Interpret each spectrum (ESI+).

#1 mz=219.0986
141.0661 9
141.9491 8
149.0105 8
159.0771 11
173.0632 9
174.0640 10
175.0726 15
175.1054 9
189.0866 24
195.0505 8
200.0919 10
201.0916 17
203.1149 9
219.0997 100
Losses from the precursor: CH2O to 189.0866, C2H4O2 to 159.0771. No confident formula. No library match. Retention time: 160 s.

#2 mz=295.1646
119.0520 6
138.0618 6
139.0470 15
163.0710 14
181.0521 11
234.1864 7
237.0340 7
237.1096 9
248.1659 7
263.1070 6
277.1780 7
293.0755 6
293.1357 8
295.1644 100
Best ion formula, uncertain: C15H23N2O4+. This scan alone may not settle the call. Retention time: 160 s.

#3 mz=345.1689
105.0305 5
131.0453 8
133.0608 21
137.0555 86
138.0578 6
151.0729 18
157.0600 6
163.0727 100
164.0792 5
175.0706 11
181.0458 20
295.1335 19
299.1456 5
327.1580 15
Ion formula C20H25O5+; adduct and structure open. This scan alone may not settle the call. Much of the strong signal is not assigned to this ion. Retention time: 161 s.

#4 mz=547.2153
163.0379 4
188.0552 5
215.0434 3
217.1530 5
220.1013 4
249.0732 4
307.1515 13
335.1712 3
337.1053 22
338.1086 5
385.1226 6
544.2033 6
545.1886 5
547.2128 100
Best ion formula, uncertain: C26H36NaO11+. This ion alone may not settle the call. Retention time: 161 s.
Assigned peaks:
163.0379 = C9H7O3+
217.1530 = C13H22NaO+
335.1712 = C15H27O8+
337.1053 = C18H18NaO5+
385.1226 = C19H22NaO7+
547.2128 = precursor

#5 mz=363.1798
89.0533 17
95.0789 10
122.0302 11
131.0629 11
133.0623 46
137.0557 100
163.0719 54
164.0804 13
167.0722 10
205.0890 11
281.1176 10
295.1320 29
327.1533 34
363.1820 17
Ion formula C20H27O6+; adduct and structure open. Much of the strong signal is not assigned to this ion. Retention time: 161 s.

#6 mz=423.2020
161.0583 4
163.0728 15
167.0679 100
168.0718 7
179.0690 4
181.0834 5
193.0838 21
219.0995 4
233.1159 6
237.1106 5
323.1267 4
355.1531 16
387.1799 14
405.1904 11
Tentatively 5,5'-Dimethoxysecoisolariciresinol, COc1cc(CC(CO)C(CO)Cc2cc(OC)c(O)c(OC)c2)cc(OC)c1O (C22H30O8, [M+H]+). Likely class: Dibenzylbutane lignans. Retention time: 162 s.
Candidates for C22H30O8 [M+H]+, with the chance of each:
5,5'-Dimethoxysecoisolariciresinol, COc1cc(CC(CO)C(CO)Cc2cc(OC)c(O)c(OC)c2)cc(OC)c1O (0.58)
something else (0.42)
Assigned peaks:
167.0679 = C9H11O3+
181.0834 = C10H13O3+
193.0838 = C11H13O3+
233.1159 = C14H17O3+
237.1106 = C13H17O4+
355.1531 = C21H23O5+ (loss of CH8O3)
387.1799 = C22H27O6+ (loss of 2 H2O)
405.1904 = C22H29O7+ (loss of H2O)

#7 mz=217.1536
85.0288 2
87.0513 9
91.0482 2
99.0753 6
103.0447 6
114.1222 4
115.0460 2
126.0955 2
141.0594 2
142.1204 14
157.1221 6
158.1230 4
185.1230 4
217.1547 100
Best ion formula, uncertain: C10H21N2O3+. Retention time: 162 s.

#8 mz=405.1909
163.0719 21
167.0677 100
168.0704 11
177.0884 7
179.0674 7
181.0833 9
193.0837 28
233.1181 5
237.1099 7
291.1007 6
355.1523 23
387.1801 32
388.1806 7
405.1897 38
Likely formula C22H28O7 ([M+H]+, ion C22H29O7+). Retention time: 163 s.
Candidates, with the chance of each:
5,5'-Dimethoxysecoisolariciresinol, COc1cc(CC(CO)C(CO)Cc2cc(OC)c(O)c(OC)c2)cc(OC)c1O as [M+H-H2O]+ (0.08)
COc1cc(CC2COCC2Cc2cc(OC)c(O)c(OC)c2)cc(OC)c1O as [M+H]+ (in silico) (0.07)
COc1cc(CCC(=O)CC(O)CCc2cc(OC)c(O)c(OC)c2)ccc1O as [M+H]+ (0.04)
COc1cc(CCC2CC(O)CC(c3cc(OC)c(O)c(OC)c3)O2)ccc1O as [M+H]+ (0.04)
something else (0.77)
Assigned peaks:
167.0677 = C9H11O3+
177.0884 = C11H13O2+
181.0833 = C10H13O3+
193.0837 = C11H13O3+
233.1181 = C14H17O3+
237.1099 = C13H17O4+
291.1007 = C19H15O3+
355.1523 = C21H23O5+ (loss of CH6O2)
387.1801 = C22H27O6+ (loss of H2O)
405.1897 = precursor

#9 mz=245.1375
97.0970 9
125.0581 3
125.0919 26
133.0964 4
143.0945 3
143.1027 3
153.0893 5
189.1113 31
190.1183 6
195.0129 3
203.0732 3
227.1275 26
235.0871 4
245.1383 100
Best ion formula, uncertain: C12H21O5+. This scan alone may not settle the call. Retention time: 163 s.
Assigned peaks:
125.0581 = C7H9O2+
153.0893 = C9H13O2+ (loss of C3H8O3)
189.1113 = C9H17O4+ (loss of C3H4O)
227.1275 = C12H19O4+ (loss of H2O)
245.1383 = precursor

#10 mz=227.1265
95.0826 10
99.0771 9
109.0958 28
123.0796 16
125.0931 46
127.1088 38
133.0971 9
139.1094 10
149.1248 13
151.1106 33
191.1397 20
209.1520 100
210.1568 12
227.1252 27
Best ion formula, uncertain: C12H19O4+. This scan alone may not settle the call. Much of the strong signal is not assigned to this ion. Retention time: 164 s.

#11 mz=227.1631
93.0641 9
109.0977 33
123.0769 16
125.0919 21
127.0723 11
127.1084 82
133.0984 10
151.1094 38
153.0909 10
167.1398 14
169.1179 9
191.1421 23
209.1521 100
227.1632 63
Ion formula C13H23O3+; adduct and structure open. This scan alone may not settle the call. Retention time: 164 s.

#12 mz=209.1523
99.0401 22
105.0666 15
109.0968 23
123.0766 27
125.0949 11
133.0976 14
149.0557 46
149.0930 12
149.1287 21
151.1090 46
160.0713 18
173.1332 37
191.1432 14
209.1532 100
Ion formula C13H21O2+; adduct and structure open. This scan alone may not settle the call. Much of the strong signal is not assigned to this ion. Retention time: 165 s.

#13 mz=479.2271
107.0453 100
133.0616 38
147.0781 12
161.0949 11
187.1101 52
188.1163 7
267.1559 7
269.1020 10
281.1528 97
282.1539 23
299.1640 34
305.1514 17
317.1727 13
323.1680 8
Ion formula C25H35O9+; adduct and structure open. Likely class: Diarylheptanoids. Retention time: 166 s.
Assigned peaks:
147.0781 = C10H11O+
161.0949 = C11H13O+
187.1101 = C13H15O+
267.1559 = C15H23O4+
269.1020 = C13H17O6+
281.1528 = C19H21O2+
299.1640 = C19H23O3+
317.1727 = C19H25O4+
323.1680 = C14H27O8+

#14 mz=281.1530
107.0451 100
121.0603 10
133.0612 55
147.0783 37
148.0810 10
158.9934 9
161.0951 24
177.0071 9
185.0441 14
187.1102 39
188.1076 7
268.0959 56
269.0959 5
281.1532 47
Ion formula C19H21O2+; adduct and structure open. This ion alone may not settle the call. Much of the strong signal is not assigned to this ion. Retention time: 167 s.

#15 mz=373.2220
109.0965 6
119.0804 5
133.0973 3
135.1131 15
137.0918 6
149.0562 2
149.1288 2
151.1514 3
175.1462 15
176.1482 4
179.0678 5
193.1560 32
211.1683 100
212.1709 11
Likely formula C19H32O7 ([M+H]+, ion C19H33O7+). This scan alone may not settle the call. Retention time: 167 s.
Assigned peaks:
175.1462 = C13H19+
179.0678 = C10H11O3+
193.1560 = C13H21O+
211.1683 = C13H23O2+

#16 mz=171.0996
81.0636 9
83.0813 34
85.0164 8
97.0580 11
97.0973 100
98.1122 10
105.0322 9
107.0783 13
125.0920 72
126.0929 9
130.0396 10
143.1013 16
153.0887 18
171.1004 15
Ion formula C9H15O3+; adduct and structure open. This scan alone may not settle the call. Much of the strong signal is not assigned to this ion. Retention time: 169 s.

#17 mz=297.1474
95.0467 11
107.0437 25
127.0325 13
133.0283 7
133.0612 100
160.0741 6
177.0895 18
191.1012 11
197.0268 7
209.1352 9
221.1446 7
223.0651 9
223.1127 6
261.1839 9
Best ion formula, uncertain: C19H21O3+. Much of the strong signal is not assigned to this ion. Retention time: 170 s.

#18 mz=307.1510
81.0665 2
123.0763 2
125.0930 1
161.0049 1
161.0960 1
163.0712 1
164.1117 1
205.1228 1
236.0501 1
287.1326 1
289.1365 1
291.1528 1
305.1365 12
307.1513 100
Best ion formula, uncertain: C15H24NaO5+. This scan alone may not settle the call. Retention time: 170 s.

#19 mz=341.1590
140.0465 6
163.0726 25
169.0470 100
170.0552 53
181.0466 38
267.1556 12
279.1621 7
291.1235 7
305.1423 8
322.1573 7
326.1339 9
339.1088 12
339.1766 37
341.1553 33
Likely formula C17H24O7 ([M+H]+, ion C17H25O7+). This scan alone may not settle the call. Retention time: 171 s.
Assigned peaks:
169.0470 = C8H9O4+
267.1556 = C15H23O4+ (loss of C2H2O3)
291.1235 = C16H19O5+ (loss of CH6O2)
341.1553 = precursor

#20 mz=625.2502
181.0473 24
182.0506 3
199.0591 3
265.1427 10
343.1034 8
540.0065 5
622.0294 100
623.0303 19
Best ion formula, uncertain: C30H41O14+. Much of the strong signal is not assigned to this ion. Retention time: 172 s.

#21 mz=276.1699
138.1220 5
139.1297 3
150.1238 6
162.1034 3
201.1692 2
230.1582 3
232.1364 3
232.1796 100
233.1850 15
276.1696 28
Ion formula C15H22N3O2+; adduct and structure open. This scan alone may not settle the call. Retention time: 174 s.
Candidates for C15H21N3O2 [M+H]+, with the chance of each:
CCCCCc1cccn1C(Cc1cnc[nH]1)C(=O)O (in silico) (0.10)
something else (0.90)
Assigned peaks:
150.1238 = C5H16N3O2+
232.1796 = C14H22N3+ (loss of CO2)
276.1696 = precursor

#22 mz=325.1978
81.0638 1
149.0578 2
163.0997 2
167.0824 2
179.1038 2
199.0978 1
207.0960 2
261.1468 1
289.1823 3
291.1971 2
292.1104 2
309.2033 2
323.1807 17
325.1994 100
Best ion formula, uncertain: C16H30NaO5+. This scan alone may not settle the call. Retention time: 174 s.

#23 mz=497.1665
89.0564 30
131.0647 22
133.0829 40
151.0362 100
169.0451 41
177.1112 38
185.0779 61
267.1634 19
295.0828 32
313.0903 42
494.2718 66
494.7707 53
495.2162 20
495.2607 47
Best ion formula, uncertain: C23H29O12+. This scan alone may not settle the call. Much of the strong signal is not assigned to this ion. Retention time: 174 s.

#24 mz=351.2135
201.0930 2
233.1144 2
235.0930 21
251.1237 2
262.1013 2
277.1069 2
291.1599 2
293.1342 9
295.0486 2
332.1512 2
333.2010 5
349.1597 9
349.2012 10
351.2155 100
Best ion formula, uncertain: C20H31O5+. This scan alone may not settle the call. Retention time: 179 s.
Assigned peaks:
233.1144 = C14H17O3+
235.0930 = C13H15O4+
291.1599 = C17H23O4+ (loss of C3H8O)
293.1342 = C16H21O5+ (loss of C4H10)
333.2010 = C20H29O4+ (loss of H2O)
351.2155 = precursor

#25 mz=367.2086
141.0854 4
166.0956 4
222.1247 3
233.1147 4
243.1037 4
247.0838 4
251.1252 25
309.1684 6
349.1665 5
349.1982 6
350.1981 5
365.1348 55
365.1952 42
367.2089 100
Best ion formula, uncertain: C20H31O6+. This scan alone may not settle the call. Retention time: 179 s.

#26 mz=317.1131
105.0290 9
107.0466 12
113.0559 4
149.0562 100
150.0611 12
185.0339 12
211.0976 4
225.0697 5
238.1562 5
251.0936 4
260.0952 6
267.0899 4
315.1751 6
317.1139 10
Likely formula C19H18O3 ([M+Na]+, ion C19H18NaO3+). This ion alone may not settle the call. Retention time: 182 s.
Assigned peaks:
105.0290 = C5H6NaO+
107.0466 = C5H8NaO+
149.0562 = C7H10NaO2+
317.1139 = precursor

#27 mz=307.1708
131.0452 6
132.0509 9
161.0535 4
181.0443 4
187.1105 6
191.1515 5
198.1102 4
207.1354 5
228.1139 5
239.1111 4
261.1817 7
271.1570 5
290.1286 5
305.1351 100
Ion formula C21H23O2+; adduct and structure open. This scan alone may not settle the call. Much of the strong signal is not assigned to this ion. Retention time: 182 s.

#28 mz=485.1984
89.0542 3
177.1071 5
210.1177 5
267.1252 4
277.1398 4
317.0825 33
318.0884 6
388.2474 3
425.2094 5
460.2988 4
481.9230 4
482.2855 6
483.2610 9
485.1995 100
Best ion formula, uncertain: C21H34NaO11+. Retention time: 184 s.

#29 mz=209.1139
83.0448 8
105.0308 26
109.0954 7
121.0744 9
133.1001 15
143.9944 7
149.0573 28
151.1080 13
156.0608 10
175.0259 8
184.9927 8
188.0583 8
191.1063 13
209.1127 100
Best ion formula, uncertain: C10H18NaO3+. This scan alone may not settle the call. Retention time: 185 s.

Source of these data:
Species: Homo sapiens
Acquired on: maXis
Material: skin
Clinical group: healthy
Project: DrugMetabolism
